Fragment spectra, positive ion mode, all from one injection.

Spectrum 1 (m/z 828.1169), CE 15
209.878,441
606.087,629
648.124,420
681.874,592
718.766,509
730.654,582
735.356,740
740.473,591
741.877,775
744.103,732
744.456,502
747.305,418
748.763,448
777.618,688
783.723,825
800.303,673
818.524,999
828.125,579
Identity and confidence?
Reads as multiply charged ion. This ion alone may not settle the call. Estimated probability 0.90. The spectrum may be mixed. Observed at 0.8 min.

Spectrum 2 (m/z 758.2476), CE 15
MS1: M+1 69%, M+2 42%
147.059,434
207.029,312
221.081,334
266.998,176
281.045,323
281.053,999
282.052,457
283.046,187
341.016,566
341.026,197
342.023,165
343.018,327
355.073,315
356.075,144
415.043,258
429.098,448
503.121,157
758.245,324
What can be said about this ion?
Formula candidates: C33H44NO19+ 0.49. Observed at 8.6 min.

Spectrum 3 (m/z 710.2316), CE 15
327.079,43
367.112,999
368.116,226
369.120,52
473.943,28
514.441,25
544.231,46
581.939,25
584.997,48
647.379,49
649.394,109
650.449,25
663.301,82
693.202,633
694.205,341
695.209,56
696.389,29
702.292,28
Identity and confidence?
Precursor loses NH3 to 693.202. Formula candidates: C32H40NO17+ 0.28; C38H36N3O11+ 0.19; C43H36NO9+ 0.10. The spectrum may be mixed. Observed at 1.1 min.

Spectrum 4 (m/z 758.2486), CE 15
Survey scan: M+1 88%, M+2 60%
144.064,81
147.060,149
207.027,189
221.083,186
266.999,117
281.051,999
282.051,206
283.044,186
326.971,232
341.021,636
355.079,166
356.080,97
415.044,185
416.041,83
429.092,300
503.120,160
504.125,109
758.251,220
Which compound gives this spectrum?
Reads as siloxane background ion. This scan alone may not settle the call. Estimated probability 0.93. Observed at 10.9 min.

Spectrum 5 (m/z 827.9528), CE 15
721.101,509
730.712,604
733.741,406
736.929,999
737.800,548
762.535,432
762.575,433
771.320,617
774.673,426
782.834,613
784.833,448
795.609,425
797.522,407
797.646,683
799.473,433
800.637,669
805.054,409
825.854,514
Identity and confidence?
Reads as multiply charged ion. This ion alone may not settle the call. Estimated probability 0.90. The spectrum may be mixed. Observed at 0.9 min.

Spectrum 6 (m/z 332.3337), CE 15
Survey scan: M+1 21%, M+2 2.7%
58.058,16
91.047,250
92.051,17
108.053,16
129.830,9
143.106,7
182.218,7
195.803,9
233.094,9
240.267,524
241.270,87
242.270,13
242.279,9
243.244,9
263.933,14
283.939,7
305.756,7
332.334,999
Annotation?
[M]+ of C23H42N; probably Benzyl-dimethyl-tetradecylammonium, CCCCCCCCCCCCCC[N+](C)(C)Cc1ccccc1 or a near isomer. This scan alone may not settle the call. Estimated probability 0.86. Observed at 2.2 min.
Chance of each structure for C23H42N [M]+: 0.86 Benzyl-dimethyl-tetradecylammonium, CCCCCCCCCCCCCC[N+](C)(C)Cc1ccccc1; 0.14 none of these

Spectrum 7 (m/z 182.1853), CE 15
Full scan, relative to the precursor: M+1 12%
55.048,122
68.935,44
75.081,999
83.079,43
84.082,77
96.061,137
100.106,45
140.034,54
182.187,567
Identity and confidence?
No annotation. Observed at 6.7 min.

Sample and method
Mass spectrometer: Waters SYNAPT G2-S
